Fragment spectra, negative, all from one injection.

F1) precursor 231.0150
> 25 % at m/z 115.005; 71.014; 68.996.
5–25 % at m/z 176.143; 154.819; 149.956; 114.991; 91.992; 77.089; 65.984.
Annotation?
Best ion formula, uncertain: C8H7O8-. Some main peaks are unassigned, so the spectrum may be mixed. Eluted at 2.3 min. Collision energy 53.

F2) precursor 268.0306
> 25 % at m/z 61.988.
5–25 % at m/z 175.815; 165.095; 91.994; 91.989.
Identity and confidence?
Formula candidates: C7H10NO10- (score 0.37, explains 44%). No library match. Eluted at 2.5 min. Collision energy 53.

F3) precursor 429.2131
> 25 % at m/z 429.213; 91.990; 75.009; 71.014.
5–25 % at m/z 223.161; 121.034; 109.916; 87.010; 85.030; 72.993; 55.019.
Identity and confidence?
Likely formula C21H34O9 ([M-H]-, ion C21H33O9-). Eluted at 2.4 min. Collision energy 53.
Peaks: m/z 429.213 C21H33O9- (precursor); m/z 87.010 C3H3O3-; m/z 85.030 C4H5O2-; m/z 75.009 C2H3O3-; m/z 72.993 C2HO3-; m/z 71.014 C3H3O2-; m/z 55.019 C3H3O-

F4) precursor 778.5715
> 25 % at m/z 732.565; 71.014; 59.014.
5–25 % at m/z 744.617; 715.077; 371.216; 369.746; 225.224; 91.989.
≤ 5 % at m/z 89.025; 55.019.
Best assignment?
Best ion formula, uncertain: C41H80NO12-. Eluted at 2.2 min. Collision energy 53.
Peaks: m/z 732.565 C40H78NO10- loss of CH2O2; m/z 89.025 C3H5O3-; m/z 71.014 C3H3O2-; m/z 59.014 C2H3O2-; m/z 55.019 C3H3O-

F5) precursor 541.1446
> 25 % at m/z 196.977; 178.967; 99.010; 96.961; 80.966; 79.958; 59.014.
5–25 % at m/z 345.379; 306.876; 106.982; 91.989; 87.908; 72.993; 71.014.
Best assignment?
Small ions: 72.993 C2HO3-, 71.014 C3H3O2-, 59.014 C2H3O2-. Formula: undetermined. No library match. Eluted at 2.5 min. Collision energy 53.

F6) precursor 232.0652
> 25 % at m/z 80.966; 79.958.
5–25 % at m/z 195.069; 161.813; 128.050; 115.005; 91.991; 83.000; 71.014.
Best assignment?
Formula candidates: C9H14NO4S- (score 0.72, explains 52%). If right, neutral C9H15NO4S, [M-H]-. If C9H14NO4S-: fragment formulas: 80.966 HO3S-, 71.014 C3H3O2-. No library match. Eluted at 2.4 min. Collision energy 53.

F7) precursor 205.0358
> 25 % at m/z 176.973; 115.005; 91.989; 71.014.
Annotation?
Best ion formula, uncertain: C7H9O7-. A better scan would help confirm this. Eluted at 2.4 min. Collision energy 53.

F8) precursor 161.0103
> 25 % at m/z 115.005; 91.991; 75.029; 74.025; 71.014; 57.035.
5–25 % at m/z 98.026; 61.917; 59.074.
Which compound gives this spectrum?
Losses from the precursor: CH2O2 to 115.005. Small ions: 71.014 C3H3O2-, 57.035 C3H5O-. Formula: undetermined. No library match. Eluted at 2.4 min. Collision energy 53.

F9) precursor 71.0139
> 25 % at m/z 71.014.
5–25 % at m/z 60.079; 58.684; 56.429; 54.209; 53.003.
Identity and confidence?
Composition C3H3O2-; not identified further. Possibly formed in the source. Eluted at 2.3 min. Collision energy 53.

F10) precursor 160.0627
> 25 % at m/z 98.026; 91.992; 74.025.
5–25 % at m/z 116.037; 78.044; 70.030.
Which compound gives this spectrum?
Small ions: 74.025 C2H4NO2-, 70.030 C3H4NO-. Commonly read as 74.025 (glycinate), though other structures fit. Formula: undetermined. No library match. Eluted at 2.3 min. Collision energy 53.

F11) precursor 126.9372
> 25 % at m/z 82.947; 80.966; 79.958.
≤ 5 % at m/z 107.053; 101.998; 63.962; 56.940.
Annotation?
Likely inorganic or metal-containing ion. The spectrum may be mixed. Eluted at 2.2 min. Collision energy 53.

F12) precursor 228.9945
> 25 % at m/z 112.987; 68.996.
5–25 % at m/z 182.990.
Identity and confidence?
Best ion formula, uncertain: C4H3F6O4-. Eluted at 2.4 min. Collision energy 53.
Peaks: m/z 182.990 C3HF6O2- loss of CH2O2; m/z 68.996 CF3-

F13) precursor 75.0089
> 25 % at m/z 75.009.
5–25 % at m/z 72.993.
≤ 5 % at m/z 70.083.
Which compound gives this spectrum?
Composition C2H3O3-; not identified further. A better scan would help confirm this. Eluted at 2.2 min. Collision energy 53.

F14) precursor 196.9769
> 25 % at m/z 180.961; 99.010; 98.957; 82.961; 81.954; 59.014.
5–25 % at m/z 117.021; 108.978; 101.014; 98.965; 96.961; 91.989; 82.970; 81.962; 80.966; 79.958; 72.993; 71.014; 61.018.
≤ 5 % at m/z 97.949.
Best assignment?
Small ions: 72.993 C2HO3-, 71.014 C3H3O2-, 59.014 C2H3O2-. Formula: undetermined. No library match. Eluted at 2.4 min. Collision energy 53.

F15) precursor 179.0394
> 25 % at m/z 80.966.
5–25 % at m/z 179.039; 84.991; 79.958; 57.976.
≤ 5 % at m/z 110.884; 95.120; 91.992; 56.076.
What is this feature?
Likely inorganic or metal-containing ion. Eluted at 2.4 min. Collision energy 53.

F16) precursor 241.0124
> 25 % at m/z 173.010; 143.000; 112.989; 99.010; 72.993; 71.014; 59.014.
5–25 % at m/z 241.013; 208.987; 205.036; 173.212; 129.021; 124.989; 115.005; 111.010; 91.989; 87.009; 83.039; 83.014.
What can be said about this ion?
Best ion formula, uncertain: C7H10ClO7-. Another ion of the same compound would help confirm this. Eluted at 2.2 min. Collision energy 53.

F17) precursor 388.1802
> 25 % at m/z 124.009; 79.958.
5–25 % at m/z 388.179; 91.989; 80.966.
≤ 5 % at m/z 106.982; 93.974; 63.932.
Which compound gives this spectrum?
Formula candidates: C18H30NO6S- (score 0.17, explains 49%). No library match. Eluted at 2.3 min. Collision energy 53.

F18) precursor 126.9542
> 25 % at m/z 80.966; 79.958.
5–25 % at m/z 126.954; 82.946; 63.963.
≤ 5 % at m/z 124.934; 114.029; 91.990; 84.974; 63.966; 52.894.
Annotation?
Likely inorganic or metal-containing ion. Eluted at 2.1 min. Collision energy 53.

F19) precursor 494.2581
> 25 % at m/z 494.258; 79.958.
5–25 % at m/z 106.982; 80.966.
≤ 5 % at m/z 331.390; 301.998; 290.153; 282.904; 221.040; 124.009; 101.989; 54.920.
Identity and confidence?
Likely formula C26H41NO6S ([M-H]-, ion C26H40NO6S-). Class: Steroids and steroid derivatives. Eluted at 2.4 min. Collision energy 53.
Peaks: m/z 494.258 C26H40NO6S- (precursor); m/z 80.966 HO3S-
Chance of each structure for C26H41NO6S [M-H]-: CC(=CCC(=O)NCCS(=O)(=O)O)C1CCC2C3C(O)CC4CC(=O)CCC4(C)C3CCC12C, p=0.06; CC(CCC(=O)NCCS(=O)(=O)O)C1CCC2C3C=CC4CC(=O)CCC4(C)C3CC(O)C12C (in silico), p=0.04; other, p=0.90

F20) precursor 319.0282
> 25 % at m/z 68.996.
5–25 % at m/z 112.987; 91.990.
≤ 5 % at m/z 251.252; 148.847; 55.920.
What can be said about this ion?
Best ion formula, uncertain: C9H10F3O9-. Another ion of the same compound would help confirm this. Eluted at 2.1 min. Collision energy 53.
Peaks: m/z 68.996 CF3-

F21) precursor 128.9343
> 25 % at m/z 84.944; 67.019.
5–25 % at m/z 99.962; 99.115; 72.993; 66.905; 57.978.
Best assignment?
Likely inorganic or metal-containing ion. The spectrum may be mixed. Eluted at 2.2 min. Collision energy 53.

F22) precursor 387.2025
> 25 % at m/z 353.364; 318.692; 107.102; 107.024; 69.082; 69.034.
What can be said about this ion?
Composition C19H31O8-; not identified further. A better scan would help confirm this. Some main peaks are unassigned, so the spectrum may be mixed. Eluted at 2.5 min. Collision energy 53.

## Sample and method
Source: Mus musculus
Mass spectrometer: Thermo Q Exactive Orbitrap
Material: duodenum intestinal content
Time: 4 h after injection
Dose: 3 µg per mouse
Treatment: intracerebroventricular leptin
Sample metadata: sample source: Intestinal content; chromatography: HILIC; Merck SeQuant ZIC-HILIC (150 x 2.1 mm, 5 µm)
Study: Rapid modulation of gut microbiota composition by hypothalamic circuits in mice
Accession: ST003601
